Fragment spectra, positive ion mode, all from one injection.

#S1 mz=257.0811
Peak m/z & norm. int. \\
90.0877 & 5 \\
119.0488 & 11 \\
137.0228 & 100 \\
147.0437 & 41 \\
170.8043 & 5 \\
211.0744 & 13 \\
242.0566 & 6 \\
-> Likely isoliquiritigenin, O=C(C=Cc1ccc(O)cc1)c1ccc(O)cc1O or a close isomer (C15H12O4, [M+H]+). Class: Linear 1,3-diarylpropanoids. Retention 8.9 min.
Peak formulas, by exact mass: 119.0488: C8H7O+; 137.0228: C7H5O3+; 147.0437: C9H7O2+; 211.0744: C14H11O2+
Chance of each structure for C15H12O4 [M+H]+: 21% isoliquiritigenin, O=C(C=Cc1ccc(O)cc1)c1ccc(O)cc1O; 12% Liquiritigenin, O=C1CC(c2ccc(O)cc2)Oc2cc(O)ccc21; 67% not listed

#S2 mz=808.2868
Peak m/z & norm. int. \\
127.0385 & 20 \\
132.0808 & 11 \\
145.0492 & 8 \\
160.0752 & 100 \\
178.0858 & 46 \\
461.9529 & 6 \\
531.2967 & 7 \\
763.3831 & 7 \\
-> Small ions: 145.0492 C6H9O4+, 127.0385 C6H7O3+. Retention 7.5 min.

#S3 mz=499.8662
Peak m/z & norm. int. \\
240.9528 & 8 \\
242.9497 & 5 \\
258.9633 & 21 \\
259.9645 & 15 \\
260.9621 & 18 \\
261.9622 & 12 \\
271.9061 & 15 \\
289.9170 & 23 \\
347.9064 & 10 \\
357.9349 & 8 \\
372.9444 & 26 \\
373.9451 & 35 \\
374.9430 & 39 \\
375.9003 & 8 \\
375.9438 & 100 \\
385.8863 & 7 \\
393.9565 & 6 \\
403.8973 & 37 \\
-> Likely inorganic or metal-containing ion. Retention 1.4 min.

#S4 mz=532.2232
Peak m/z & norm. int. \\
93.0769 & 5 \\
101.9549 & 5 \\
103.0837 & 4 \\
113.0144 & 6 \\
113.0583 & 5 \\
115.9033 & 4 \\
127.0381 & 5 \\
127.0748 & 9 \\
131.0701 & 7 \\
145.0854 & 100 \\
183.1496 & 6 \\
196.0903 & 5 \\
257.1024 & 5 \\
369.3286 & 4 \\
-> Small ions: 145.0854 C7H13O3+, 131.0701 C6H11O3+, 127.0748 C7H11O2+. Retention 7.4 min.

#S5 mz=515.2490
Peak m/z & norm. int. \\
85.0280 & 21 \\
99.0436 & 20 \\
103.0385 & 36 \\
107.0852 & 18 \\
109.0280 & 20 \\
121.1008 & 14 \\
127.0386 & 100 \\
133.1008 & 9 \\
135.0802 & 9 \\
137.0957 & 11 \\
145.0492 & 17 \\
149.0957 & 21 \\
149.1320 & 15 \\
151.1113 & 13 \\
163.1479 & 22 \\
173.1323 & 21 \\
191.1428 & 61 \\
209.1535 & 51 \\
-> Ion C25H39O11+, likely [M+H]+ of C25H38O11; structure open. Retention 9.4 min.
Peak formulas, by exact mass: 85.0280: C4H5O2+; 99.0436: C5H7O2+; 103.0385: C4H7O3+; 107.0852: C8H11+; 109.0280: C6H5O2+; 121.1008: C9H13+; 127.0386: C6H7O3+; 133.1008: C10H13+; 135.0802: C9H11O+; 137.0957: C9H13O+; 145.0492: C6H9O4+; 149.0957: C10H13O+; 149.1320: C11H17+; 151.1113: C10H15O+; 163.1479: C12H19+; 173.1323: C13H17+; 191.1428: C13H19O+; 209.1535: C13H21O2+
Chance of each structure for C25H38O11 [M+H]+: 8% CC1=CC(=O)CC(C)(C)C1C=CC(C)OC1OC(CO)C(O)C(OC(=O)CC(C)(O)CC(=O)O)C1O (in silico); 6% CC1=CC(=O)CC(C)(C)C1C=CC(C)OC1OC(COC(=O)CC(C)(O)CC(=O)O)C(O)C(O)C1O (in silico); 86% not listed

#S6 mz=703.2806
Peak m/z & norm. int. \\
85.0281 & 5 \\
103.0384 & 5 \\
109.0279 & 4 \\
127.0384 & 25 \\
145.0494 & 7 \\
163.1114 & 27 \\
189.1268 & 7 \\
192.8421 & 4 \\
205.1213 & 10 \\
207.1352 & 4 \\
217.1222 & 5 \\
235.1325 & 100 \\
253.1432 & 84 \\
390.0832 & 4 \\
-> Small ions: 163.1114 C11H15O+, 145.0494 C6H9O4+, 127.0384 C6H7O3+, 103.0384 C4H7O3+. Retention 9.0 min.

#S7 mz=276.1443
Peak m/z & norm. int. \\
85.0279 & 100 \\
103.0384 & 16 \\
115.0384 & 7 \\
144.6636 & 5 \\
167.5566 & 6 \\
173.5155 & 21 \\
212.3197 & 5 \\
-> Ion formula C12H22NO6+; adduct and structure open. Retention 3.3 min.
Peak formulas, by exact mass: 85.0279: C4H5O2+; 103.0384: C4H7O3+; 115.0384: C5H7O3+

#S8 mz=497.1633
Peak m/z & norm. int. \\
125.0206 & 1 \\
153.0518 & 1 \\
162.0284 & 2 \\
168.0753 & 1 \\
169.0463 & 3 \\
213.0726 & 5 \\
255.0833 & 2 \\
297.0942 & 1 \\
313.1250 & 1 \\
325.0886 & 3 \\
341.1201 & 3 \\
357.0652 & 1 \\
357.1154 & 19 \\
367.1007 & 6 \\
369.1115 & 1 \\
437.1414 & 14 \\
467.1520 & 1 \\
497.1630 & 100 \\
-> Ion C21H30NaO12+, likely [M+Na]+ of C21H30O12; structure open. Retention 9.9 min.
Peak formulas, by exact mass: 153.0518: C6H10NaO3+; 169.0463: C6H10NaO4+; 213.0726: C8H14NaO5+; 255.0833: C10H16NaO6+; 297.0942: C12H18NaO7+; 313.1250: C13H22NaO7+; 325.0886: C13H18NaO8+; 341.1201: C14H22NaO8+; 367.1007: C17H19O9+; 497.1630: C21H30NaO12+ (precursor)

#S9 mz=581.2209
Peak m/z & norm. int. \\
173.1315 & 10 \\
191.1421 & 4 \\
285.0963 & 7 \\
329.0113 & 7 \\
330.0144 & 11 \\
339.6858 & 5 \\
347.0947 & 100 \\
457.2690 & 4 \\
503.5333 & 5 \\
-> Tentative composition C26H38NaO13+. Retention 9.0 min.

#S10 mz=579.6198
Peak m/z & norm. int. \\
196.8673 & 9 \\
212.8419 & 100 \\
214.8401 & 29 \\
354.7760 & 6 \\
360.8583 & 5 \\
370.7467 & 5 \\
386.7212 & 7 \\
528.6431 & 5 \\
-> Likely inorganic or metal-containing ion. Retention 1.6 min.

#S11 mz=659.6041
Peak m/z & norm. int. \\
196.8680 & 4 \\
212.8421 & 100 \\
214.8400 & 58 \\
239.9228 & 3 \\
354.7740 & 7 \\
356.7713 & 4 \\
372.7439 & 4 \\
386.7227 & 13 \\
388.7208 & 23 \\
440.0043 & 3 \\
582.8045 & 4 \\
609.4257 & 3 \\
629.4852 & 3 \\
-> Likely inorganic or metal-containing ion. Retention 1.6 min.

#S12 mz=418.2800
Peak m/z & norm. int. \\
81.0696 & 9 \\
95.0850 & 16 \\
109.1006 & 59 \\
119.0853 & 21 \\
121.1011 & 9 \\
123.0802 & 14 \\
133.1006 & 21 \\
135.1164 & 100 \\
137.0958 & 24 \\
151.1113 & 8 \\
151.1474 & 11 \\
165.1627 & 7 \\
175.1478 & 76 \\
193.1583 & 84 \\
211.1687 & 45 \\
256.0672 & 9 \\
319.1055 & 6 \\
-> Ion C21H40NO7+, likely [M+NH4]+ of C21H36O7; structure open. Retention 9.7 min.
Peak formulas, by exact mass: 81.0696: C6H9+; 95.0850: C7H11+; 109.1006: C8H13+; 119.0853: C9H11+; 121.1011: C9H13+; 123.0802: C8H11O+; 133.1006: C10H13+; 135.1164: C10H15+; 137.0958: C9H13O+; 151.1113: C10H15O+; 151.1474: C11H19+; 165.1627: C12H21+; 175.1478: C13H19+; 193.1583: C13H21O+; 211.1687: C13H23O2+

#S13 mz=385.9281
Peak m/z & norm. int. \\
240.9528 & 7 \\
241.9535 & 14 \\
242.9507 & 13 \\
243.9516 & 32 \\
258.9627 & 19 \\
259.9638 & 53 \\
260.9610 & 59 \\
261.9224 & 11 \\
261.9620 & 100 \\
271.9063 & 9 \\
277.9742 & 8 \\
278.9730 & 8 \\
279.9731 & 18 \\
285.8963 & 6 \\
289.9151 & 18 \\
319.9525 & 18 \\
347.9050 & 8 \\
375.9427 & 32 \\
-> Likely inorganic or metal-containing ion. Retention 1.4 min.

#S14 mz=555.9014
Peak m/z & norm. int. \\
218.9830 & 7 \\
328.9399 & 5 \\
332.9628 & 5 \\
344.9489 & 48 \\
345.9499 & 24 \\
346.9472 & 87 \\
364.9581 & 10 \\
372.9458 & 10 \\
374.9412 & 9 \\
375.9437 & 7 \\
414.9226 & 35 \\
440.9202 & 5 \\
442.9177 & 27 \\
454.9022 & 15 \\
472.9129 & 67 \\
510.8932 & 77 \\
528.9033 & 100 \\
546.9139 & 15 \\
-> Likely inorganic or metal-containing ion. Retention 1.4 min.

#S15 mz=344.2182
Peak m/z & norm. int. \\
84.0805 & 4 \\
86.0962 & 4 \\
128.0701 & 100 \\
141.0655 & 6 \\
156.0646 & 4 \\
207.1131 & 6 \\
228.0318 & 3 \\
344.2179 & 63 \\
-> Small ions: 141.0655 C6H9N2O2+, 128.0701 C6H10NO2+. Ranked ion formulas (unconfirmed): C16H30N3O5+, score 0.46. Retention 3.4 min.

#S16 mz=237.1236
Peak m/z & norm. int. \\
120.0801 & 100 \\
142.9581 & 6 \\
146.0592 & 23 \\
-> Ion C12H17N2O3+, likely [M+H]+ of C12H16N2O3; structure open. Retention 5.6 min.
Peak formulas, by exact mass: 120.0801: C8H10N+; 146.0592: C9H8NO+

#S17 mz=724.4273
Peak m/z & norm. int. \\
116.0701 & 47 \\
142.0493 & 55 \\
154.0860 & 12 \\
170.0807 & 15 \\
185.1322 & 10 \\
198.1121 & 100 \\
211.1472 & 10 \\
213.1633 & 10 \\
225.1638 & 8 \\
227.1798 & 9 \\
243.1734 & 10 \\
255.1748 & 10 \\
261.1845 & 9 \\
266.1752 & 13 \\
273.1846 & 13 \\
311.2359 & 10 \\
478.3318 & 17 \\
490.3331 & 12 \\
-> Small ions: 170.0807 C8H12NO3+, 154.0860 C8H12NO2+, 142.0493 C6H8NO3+, 116.0701 C5H10NO2+. Retention 9.9 min.

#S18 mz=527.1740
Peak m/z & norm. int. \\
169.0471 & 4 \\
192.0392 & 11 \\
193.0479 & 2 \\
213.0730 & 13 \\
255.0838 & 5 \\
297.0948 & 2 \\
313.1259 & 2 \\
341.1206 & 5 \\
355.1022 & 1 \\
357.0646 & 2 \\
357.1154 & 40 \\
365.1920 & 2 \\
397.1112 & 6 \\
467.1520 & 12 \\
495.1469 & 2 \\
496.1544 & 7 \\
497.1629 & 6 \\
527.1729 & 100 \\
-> Ion C22H32NaO13+, likely [M+Na]+ of C22H32O13; structure open. Retention 9.8 min.
Peak formulas, by exact mass: 169.0471: C6H10NaO4+; 192.0392: C8H9NaO4+•; 193.0479: C10H9O4+; 213.0730: C8H14NaO5+; 255.0838: C10H16NaO6+; 365.1920: C18H30NaO6+; 397.1112: C18H21O10+; 495.1469: C21H28NaO12+; 496.1544: C21H29NaO12+•; 527.1729: C22H32NaO13+ (precursor)

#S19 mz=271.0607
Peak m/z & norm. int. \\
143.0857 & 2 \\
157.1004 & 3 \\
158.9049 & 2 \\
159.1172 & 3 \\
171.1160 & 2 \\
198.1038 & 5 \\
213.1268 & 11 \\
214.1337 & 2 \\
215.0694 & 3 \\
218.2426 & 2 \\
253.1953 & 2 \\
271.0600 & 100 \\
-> Unassigned. Retention 10.2 min.

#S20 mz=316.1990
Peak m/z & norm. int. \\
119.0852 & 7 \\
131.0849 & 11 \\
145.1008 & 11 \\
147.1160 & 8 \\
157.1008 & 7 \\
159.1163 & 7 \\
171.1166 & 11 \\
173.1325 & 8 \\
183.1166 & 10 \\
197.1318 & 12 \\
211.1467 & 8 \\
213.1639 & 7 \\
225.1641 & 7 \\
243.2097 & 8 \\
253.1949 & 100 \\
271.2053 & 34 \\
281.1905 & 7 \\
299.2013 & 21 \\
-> Tentative composition C20H27O3+. What was isolated is the M+1 isotope of that ion. Retention 7.7 min.

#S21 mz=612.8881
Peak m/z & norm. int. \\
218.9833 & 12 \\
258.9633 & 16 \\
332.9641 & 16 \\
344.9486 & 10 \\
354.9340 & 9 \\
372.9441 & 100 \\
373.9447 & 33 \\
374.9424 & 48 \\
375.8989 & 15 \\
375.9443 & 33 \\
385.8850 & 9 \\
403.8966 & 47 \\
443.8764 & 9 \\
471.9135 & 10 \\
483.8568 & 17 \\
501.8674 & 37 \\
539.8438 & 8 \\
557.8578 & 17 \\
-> Likely inorganic or metal-containing ion. Retention 1.5 min.

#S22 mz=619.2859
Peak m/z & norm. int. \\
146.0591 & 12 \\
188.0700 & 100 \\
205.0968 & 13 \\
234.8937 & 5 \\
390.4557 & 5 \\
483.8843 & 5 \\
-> Small ions: 146.0591 C9H8NO+. Ranked ion formulas (unconfirmed): C31H43N2O11+, score 0.13. Retention 5.7 min.

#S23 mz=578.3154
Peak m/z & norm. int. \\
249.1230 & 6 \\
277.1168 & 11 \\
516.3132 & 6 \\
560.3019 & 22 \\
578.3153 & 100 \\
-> Tentative composition C25H49NNaO12+. This ion alone may not settle the call. Retention 9.6 min.
Peak formulas, by exact mass: 516.3132: C24H47NNaO9+; 560.3019: C25H47NNaO11+; 578.3153: C25H49NNaO12+ (precursor)

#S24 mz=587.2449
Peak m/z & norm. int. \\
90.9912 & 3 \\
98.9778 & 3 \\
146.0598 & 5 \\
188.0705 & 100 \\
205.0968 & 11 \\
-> Ranked ion formulas (unconfirmed): C26H39N2O13+, score 0.22. Retention 5.7 min.

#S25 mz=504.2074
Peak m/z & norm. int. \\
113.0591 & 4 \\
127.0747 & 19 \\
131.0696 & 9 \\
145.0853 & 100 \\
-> Ranked ion formulas (unconfirmed): C22H34NO12+, score 0.84. If right, neutral C22H30O12, [M+NH4]+. Assuming C22H34NO12+: peaks explained: 145.0853 C7H13O3+, 131.0696 C6H11O3+, 127.0747 C7H11O2+. Retention 10.1 min.

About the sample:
Sample origin: Sorghum bicolor
Acquired on: Orbitrap Fusion
Material: root
Method: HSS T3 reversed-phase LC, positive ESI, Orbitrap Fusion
Strain: accession PI29
Study: Sorghum Root Metabolomics
Keywords: Sorghum, root, plant
